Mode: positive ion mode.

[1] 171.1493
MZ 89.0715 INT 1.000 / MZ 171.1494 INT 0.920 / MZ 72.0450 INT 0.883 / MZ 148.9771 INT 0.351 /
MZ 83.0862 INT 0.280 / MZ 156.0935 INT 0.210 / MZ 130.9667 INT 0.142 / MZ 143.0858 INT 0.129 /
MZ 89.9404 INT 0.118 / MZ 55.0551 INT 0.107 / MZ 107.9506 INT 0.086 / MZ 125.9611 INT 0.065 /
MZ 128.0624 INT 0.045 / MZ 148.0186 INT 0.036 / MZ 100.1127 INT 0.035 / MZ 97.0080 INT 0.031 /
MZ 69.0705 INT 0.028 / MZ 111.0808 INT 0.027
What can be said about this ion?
[M+H]+ of C9H18N2O; best candidate, uncertain: 3-Cyclohexyl-1,1-dimethylurea, CN(C)C(=O)NC1CCCCC1. RT = 6.7 min.
Peak formulas, by exact mass: 55.0551: C4H7+ | 72.0450: C3H6NO+ | 83.0862: C6H11+ | 89.0715: C3H9N2O+ | 171.1494: precursor
Chance of each structure for C9H18N2O [M+H]+: 3-Cyclohexyl-1,1-dimethylurea, CN(C)C(=O)NC1CCCCC1 (0.55) | other (0.45)

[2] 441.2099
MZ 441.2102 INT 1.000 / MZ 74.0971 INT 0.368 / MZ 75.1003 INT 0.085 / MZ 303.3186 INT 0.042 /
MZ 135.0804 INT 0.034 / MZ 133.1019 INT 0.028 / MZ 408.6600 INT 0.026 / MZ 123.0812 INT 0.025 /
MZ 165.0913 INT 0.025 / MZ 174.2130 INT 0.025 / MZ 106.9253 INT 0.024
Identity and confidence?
The ion is C20H34NaO9+. This ion alone may not settle the call. RT = 6.8 min

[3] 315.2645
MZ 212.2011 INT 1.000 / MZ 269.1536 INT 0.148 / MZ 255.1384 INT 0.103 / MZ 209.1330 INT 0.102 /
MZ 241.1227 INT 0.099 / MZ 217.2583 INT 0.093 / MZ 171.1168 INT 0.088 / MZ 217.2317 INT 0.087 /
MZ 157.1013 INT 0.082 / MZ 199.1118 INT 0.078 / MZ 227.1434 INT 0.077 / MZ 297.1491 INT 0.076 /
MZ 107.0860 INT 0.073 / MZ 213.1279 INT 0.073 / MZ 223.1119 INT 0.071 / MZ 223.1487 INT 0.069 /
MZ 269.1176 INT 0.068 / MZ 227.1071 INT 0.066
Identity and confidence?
Ion C17H35N2O3+, likely [M+H]+ of C17H34N2O3; structure open. RT = 6.3 min.
Peak formulas, by exact mass: 107.0860: C8H11+ | 157.1013: C12H13+ | 171.1168: C13H15+ | 212.2011: C13H26NO+
Chance of each structure: 2-[3-(decanoylamino)propyl-dimethylazaniumyl]acetate, CCCCCCCCCC(=O)NCCC[N+](C)(C)CC(=O)[O-] as [M+H]+ (0.18) | carboxymethyl-[3-(decanoylamino)propyl]-dimethylazanium, CCCCCCCCCC(=O)NCCC[N+](C)(C)CC(=O)O as [M]+ (0.12) | other (0.70)

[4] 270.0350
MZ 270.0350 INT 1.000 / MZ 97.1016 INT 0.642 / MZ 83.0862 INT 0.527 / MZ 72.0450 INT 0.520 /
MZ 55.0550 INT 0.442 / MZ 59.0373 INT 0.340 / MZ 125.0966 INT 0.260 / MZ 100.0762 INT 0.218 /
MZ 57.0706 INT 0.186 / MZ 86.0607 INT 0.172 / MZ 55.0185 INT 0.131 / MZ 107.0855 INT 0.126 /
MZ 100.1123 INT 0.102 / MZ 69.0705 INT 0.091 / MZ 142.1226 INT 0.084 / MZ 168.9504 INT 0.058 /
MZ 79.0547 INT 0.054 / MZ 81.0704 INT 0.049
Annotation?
By mass alone: 72.0450 C3H6NO+, 69.0705 C5H9+, 55.0185 C3H3O+. RT = 7.0 min

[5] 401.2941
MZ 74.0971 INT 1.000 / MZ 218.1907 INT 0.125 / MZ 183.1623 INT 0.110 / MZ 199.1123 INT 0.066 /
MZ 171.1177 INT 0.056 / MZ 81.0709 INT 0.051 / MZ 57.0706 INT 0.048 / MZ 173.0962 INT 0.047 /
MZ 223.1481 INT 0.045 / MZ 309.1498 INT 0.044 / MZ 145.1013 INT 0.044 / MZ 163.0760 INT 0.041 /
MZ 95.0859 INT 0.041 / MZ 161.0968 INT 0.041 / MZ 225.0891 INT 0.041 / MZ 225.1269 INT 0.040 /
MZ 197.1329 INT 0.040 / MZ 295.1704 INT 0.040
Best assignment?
By mass alone: 171.1177 C13H15+, 74.0971 C4H12N+. RT = 7.3 min

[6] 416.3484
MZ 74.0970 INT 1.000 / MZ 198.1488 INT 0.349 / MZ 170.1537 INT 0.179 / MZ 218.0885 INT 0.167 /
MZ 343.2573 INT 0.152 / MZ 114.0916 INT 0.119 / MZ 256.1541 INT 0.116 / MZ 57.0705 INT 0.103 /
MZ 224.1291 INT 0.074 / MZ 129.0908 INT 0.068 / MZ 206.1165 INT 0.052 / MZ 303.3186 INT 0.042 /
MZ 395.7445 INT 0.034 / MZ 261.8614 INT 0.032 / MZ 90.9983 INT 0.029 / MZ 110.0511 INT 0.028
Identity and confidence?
By mass alone: 114.0916 C6H12NO+, 74.0970 C4H12N+, 57.0705 C4H9+. RT = 6.6 min

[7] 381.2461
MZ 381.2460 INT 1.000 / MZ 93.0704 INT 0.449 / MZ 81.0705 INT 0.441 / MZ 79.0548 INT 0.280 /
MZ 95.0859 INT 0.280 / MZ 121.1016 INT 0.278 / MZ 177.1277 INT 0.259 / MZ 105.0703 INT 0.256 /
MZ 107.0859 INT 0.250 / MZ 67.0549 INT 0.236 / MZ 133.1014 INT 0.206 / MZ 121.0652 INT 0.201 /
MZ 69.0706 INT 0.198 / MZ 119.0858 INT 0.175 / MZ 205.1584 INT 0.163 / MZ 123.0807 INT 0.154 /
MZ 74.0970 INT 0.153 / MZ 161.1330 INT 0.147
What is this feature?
By mass alone: 161.1330 C12H17+, 133.1014 C10H13+, 123.0807 C8H11O+, 121.1016 C9H13+, 121.0652 C8H9O+, 119.0858 C9H11+, 107.0859 C8H11+, 105.0703 C8H9+, 95.0859 C7H11+, 93.0704 C7H9+, 81.0705 C6H9+, 79.0548 C6H7+, 74.0970 C4H12N+, 69.0706 C5H9+, 67.0549 C5H7+. RT = 6.4 min

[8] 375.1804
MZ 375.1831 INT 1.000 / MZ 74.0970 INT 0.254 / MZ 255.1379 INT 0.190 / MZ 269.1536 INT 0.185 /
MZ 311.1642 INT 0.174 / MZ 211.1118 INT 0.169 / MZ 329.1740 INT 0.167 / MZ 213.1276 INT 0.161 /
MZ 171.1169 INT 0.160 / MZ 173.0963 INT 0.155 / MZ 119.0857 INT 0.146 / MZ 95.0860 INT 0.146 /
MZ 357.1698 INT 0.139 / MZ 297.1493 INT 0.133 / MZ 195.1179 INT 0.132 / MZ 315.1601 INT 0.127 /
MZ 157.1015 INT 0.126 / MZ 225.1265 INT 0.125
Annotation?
Ion C21H27O6+, likely [M+H]+ of C21H26O6; structure open. RT = 6.7 min.
Peak formulas, by exact mass: 95.0860: C7H11+ | 119.0857: C9H11+ | 157.1015: C12H13+ | 171.1169: C13H15+ | 173.0963: C12H13O+ | 195.1179: C15H15+ | 211.1118: C15H15O+ | 213.1276: C15H17O+ | 255.1379: C17H19O2+ | 269.1536: C18H21O2+ | 297.1493: C19H21O3+ | 315.1601: C19H23O4+ | 357.1698: C21H25O5+ | 375.1831: precursor

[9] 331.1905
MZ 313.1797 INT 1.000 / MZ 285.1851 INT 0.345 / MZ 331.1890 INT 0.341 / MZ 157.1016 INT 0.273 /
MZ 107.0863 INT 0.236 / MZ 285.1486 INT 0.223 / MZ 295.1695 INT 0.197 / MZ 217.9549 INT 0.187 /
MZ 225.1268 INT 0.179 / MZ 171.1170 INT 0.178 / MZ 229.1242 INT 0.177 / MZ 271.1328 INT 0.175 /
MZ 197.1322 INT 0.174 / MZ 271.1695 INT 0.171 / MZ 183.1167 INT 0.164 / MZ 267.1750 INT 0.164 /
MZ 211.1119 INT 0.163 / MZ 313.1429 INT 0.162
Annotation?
The ion is C20H27O4+. RT = 6.5 min.
Peak formulas, by exact mass: 107.0863: C8H11+ | 157.1016: C12H13+ | 171.1170: C13H15+ | 183.1167: C14H15+ | 197.1322: C15H17+ | 211.1119: C15H15O+ | 267.1750: C19H23O+ | 271.1695: C18H23O2+ | 285.1486: C18H21O3+ | 285.1851: C19H25O2+ | 295.1695: C20H23O2+ | 331.1890: precursor

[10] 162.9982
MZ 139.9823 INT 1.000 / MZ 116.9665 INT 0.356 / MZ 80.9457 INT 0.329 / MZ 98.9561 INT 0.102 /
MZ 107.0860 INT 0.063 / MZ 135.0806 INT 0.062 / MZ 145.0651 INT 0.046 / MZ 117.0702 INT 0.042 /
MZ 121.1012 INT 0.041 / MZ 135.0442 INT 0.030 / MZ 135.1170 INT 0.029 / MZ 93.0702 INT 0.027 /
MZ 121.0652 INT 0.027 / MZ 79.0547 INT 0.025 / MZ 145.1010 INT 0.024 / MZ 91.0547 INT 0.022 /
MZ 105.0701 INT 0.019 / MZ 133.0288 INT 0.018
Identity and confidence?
Reads as inorganic or metal-containing ion. This scan alone may not settle the call. RT = 6.2 min

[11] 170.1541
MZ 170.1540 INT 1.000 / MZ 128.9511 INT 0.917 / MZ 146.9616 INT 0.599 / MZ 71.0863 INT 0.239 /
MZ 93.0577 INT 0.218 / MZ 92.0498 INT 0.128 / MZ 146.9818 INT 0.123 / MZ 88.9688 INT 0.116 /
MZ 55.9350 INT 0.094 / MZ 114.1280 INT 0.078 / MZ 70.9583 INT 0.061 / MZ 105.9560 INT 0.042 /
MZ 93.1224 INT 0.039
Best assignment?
Tentative composition C10H20NO+. Possibly formed in the source. RT = 6.4 min

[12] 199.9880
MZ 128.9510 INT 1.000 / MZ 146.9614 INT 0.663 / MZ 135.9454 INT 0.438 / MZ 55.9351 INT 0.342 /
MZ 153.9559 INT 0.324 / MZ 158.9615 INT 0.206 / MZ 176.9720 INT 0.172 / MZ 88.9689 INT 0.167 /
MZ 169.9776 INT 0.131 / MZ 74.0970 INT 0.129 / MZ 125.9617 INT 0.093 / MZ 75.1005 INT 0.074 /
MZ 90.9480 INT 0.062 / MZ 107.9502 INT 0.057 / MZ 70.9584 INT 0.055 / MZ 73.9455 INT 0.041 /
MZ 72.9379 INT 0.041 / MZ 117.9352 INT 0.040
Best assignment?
Reads as inorganic or metal-containing ion. RT = 7.1 min

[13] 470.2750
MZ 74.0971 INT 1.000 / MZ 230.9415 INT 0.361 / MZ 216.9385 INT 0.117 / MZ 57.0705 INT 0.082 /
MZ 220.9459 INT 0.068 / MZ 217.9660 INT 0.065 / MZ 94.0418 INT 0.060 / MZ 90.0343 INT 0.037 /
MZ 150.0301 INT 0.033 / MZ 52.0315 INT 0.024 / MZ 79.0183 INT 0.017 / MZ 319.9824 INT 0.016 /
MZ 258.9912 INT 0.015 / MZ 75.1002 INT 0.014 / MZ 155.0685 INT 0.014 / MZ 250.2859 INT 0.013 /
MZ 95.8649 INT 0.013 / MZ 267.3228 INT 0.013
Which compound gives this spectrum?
By mass alone: 74.0971 C4H12N+, 57.0705 C4H9+. RT = 6.6 min

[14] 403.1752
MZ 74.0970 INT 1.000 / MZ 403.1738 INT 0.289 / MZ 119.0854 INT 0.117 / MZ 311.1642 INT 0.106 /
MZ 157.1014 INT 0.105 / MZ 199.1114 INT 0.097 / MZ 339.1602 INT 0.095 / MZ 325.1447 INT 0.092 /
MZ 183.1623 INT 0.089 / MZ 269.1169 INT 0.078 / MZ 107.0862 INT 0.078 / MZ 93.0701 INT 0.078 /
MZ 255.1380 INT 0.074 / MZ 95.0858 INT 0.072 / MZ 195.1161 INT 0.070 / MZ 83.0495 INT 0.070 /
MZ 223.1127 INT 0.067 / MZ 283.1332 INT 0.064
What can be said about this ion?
Tentative composition C22H27O7+. Much of the strong signal is not assigned to this ion. RT = 6.9 min

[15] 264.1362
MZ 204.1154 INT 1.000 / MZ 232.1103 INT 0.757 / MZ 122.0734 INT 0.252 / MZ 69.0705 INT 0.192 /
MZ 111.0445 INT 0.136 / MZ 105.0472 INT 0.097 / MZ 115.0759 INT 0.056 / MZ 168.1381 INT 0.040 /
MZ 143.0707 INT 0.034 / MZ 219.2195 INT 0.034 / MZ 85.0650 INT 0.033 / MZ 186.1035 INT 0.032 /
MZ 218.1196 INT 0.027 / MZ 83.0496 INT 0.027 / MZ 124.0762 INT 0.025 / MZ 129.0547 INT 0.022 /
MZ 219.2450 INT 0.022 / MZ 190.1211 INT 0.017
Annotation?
Tentative composition C12H23ClNO3+. RT = 6.4 min.
Peak formulas, by exact mass: 69.0705: C5H9+ | 105.0472: C5H10Cl+ | 111.0445: C6H7O2+ | 115.0759: C6H11O2+ | 122.0734: C5H13ClN+ | 204.1154: C10H19ClNO+ | 232.1103: C11H19ClNO2+

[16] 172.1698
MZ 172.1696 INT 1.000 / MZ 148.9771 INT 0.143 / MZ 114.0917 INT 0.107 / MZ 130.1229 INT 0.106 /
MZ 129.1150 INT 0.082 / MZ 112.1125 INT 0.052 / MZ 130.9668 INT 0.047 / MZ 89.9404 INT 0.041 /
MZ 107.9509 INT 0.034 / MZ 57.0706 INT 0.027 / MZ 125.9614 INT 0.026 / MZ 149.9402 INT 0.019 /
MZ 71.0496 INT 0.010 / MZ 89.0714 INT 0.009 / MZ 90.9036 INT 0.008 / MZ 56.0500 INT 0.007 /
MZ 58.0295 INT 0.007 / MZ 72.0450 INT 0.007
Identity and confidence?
The ion is C10H22NO+. RT = 6.3 min.
Peak formulas, by exact mass: 56.0500: C3H6N+ | 57.0706: C4H9+ | 58.0295: C2H4NO+ | 71.0496: C4H7O+ | 72.0450: C3H6NO+ | 112.1125: C7H14N+ | 114.0917: C6H12NO+ | 130.1229: C7H16NO+ | 172.1696: precursor

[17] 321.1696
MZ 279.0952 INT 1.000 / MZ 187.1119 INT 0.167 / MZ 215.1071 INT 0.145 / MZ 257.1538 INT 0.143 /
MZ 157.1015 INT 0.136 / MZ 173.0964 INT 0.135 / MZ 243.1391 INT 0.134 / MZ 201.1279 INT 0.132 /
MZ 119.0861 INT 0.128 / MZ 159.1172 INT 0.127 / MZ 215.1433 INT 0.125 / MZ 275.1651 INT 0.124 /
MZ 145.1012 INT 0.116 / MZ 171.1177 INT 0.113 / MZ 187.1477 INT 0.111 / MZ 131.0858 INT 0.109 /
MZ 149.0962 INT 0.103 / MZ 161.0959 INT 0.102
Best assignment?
Ion C18H25O5+, likely [M+H]+ of C18H24O5; structure open. RT = 6.6 min.
Peak formulas, by exact mass: 119.0861: C9H11+ | 131.0858: C10H11+ | 145.1012: C11H13+ | 149.0962: C10H13O+ | 157.1015: C12H13+ | 159.1172: C12H15+ | 161.0959: C11H13O+ | 171.1177: C13H15+ | 173.0964: C12H13O+ | 187.1119: C13H15O+ | 201.1279: C14H17O+ | 215.1071: C14H15O2+ | 215.1433: C15H19O+ | 243.1391: C16H19O2+ | 257.1538: C17H21O2+ | 275.1651: C17H23O3+

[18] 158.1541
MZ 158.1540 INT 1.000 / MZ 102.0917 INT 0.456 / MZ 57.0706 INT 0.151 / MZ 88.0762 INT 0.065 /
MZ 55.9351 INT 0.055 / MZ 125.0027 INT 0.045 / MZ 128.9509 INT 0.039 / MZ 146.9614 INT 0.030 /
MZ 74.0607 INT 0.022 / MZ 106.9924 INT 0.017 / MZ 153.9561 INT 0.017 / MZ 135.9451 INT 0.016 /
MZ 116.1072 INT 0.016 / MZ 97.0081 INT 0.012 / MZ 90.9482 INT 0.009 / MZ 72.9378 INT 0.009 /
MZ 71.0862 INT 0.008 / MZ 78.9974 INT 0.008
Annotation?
Ion C9H20NO+, likely [M+H]+ of C9H19NO; structure open. RT = 7.2 min.
Peak formulas, by exact mass: 57.0706: C4H9+ | 74.0607: C3H8NO+ | 88.0762: C4H10NO+ | 102.0917: C5H12NO+ | 158.1540: precursor
Chance of each structure for C9H19NO [M+H]+: 3-methyl-N-(2-methylpropyl)butanamide, CC(C)CNC(=O)CC(C)C (0.06) | N-(2-methylpropyl)pentanamide, CCCCC(=O)NCC(C)C (0.06) | N,N-dibutylformamide, CCCCN(C=O)CCCC (0.05) | other (0.83)

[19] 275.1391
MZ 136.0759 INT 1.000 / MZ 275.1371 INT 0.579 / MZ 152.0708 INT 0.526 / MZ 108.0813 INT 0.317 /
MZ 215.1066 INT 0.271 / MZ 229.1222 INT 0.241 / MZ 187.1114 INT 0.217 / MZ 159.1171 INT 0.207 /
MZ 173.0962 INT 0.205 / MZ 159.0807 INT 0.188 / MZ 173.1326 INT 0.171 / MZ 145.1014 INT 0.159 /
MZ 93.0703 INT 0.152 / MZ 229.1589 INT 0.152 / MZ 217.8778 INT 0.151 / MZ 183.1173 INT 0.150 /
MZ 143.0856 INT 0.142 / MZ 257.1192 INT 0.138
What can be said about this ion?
Ranked ion formulas (unconfirmed): C15H19N2O3+ (score 0.87, explains 68%). Top candidate: [M+H]+ of C15H18N2O3. Under C15H19N2O3+: fragment formulas: 215.1066 C14H15O2+, 183.1173 C14H15+, 173.1326 C13H17+, 173.0962 C12H13O+, 159.1171 C12H15+, 159.0807 C11H11O+, 152.0708 C8H10NO2+, 145.1014 C11H13+, 143.0856 C11H11+, 136.0759 C8H10NO+, 108.0813 C7H10N+, 93.0703 C7H9+. RT = 6.4 min

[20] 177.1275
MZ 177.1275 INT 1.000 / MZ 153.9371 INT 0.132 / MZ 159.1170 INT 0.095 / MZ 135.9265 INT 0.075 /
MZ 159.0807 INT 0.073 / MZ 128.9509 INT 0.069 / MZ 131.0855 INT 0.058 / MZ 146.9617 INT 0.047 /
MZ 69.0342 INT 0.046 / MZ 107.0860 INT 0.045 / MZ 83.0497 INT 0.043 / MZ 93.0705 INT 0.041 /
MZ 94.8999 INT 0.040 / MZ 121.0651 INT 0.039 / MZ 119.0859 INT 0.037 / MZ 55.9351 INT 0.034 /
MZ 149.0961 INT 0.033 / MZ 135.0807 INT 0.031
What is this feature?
Ion C12H17O+, likely [M+H]+ of C12H16O; structure open. RT = 7.1 min.
Peak formulas, by exact mass: 69.0342: C4H5O+ | 83.0497: C5H7O+ | 93.0705: C7H9+ | 107.0860: C8H11+ | 119.0859: C9H11+ | 121.0651: C8H9O+ | 131.0855: C10H11+ | 135.0807: C9H11O+ | 149.0961: C10H13O+ | 159.1170: C12H15+ | 177.1275: precursor

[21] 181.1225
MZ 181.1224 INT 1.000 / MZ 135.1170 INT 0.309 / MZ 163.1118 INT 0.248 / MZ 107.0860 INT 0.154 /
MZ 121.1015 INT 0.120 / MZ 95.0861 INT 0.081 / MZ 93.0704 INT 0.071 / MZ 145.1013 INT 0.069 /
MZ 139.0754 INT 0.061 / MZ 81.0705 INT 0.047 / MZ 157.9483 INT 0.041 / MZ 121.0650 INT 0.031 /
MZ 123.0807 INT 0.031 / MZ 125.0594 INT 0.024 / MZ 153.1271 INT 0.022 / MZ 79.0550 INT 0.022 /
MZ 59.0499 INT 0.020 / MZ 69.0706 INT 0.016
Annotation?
Likely Dihydroactinidiolide, CC1(C)CCCC2(C)OC(=O)C=C12 (C11H16O2, [M+H]+). Likely class: Benzofurans. RT = 7.0 min.
Peak formulas, by exact mass: 59.0499: C3H7O+ | 69.0706: C5H9+ | 79.0550: C6H7+ | 81.0705: C6H9+ | 93.0704: C7H9+ | 95.0861: C7H11+ | 107.0860: C8H11+ | 121.0650: C8H9O+ | 121.1015: C9H13+ | 123.0807: C8H11O+ | 125.0594: C7H9O2+ | 135.1170: C10H15+ | 139.0754: C8H11O2+ | 145.1013: C11H13+ | 153.1271: C10H17O+ | 163.1118: C11H15O+ | 181.1224: precursor
Chance of each structure for C11H16O2 [M+H]+: Dihydroactinidiolide, CC1(C)CCCC2(C)OC(=O)C=C12 (0.83) | other (0.17)

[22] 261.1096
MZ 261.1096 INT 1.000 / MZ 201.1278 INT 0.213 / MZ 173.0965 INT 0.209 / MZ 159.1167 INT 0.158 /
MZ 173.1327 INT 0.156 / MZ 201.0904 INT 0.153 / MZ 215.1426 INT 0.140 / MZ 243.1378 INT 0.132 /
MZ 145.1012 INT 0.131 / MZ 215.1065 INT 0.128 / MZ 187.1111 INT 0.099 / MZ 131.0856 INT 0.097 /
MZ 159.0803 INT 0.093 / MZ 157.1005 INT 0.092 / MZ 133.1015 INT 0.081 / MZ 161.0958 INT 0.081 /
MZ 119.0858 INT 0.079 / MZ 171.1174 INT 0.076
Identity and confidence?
Ion C13H18NaO4+, likely [M+Na]+ of C13H18O4; structure open. RT = 6.7 min.
Peak formulas, by exact mass: 119.0858: C9H11+ | 131.0856: C10H11+ | 133.1015: C10H13+ | 145.1012: C11H13+ | 159.0803: C11H11O+ | 159.1167: C12H15+ | 161.0958: C11H13O+ | 173.0965: C12H13O+ | 261.1096: precursor

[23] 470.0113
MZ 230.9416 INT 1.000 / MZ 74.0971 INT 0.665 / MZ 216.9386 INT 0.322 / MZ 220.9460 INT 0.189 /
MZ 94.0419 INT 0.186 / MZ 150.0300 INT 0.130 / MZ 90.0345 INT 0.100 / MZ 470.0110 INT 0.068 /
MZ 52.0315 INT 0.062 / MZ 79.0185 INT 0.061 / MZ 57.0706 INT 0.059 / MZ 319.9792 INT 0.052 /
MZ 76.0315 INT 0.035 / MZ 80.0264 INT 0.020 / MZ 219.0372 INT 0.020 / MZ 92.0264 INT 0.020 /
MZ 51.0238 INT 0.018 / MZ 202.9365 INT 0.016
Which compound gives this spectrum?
By mass alone: 150.0300 C6H4N3O2+, 90.0345 C6H4N+, 79.0185 C5H3O+, 74.0971 C4H12N+. RT = 6.5 min

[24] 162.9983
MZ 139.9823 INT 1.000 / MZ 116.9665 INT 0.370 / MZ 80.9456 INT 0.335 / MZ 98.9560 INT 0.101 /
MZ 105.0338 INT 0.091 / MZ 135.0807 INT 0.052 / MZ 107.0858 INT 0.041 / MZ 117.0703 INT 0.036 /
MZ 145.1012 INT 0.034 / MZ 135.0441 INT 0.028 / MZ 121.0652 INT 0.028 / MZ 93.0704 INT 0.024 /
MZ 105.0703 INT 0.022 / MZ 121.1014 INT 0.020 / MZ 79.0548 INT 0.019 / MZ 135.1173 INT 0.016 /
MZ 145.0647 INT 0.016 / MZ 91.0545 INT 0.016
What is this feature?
Reads as inorganic or metal-containing ion. This scan alone may not settle the call. RT = 7.2 min

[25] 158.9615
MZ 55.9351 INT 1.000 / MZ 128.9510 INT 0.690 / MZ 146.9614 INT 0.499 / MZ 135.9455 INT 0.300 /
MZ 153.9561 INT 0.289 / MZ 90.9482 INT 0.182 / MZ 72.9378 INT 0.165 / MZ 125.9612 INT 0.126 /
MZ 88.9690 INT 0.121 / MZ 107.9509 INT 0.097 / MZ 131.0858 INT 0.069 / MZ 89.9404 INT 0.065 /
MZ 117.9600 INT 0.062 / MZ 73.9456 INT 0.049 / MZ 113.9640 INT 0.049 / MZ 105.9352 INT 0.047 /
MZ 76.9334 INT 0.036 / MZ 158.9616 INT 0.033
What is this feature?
Reads as inorganic or metal-containing ion. RT = 6.5 min

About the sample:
Source given for the study: environmental samples
Instrument: Q Exactive HF
Preparation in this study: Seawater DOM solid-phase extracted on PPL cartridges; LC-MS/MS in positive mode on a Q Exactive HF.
Sample: extract: PPL solid-phase extraction; setting: ocean cast 67; material: seawater dissolved organic matter; method: LC-MS/MS positive mode, Q Exactive HF
Title: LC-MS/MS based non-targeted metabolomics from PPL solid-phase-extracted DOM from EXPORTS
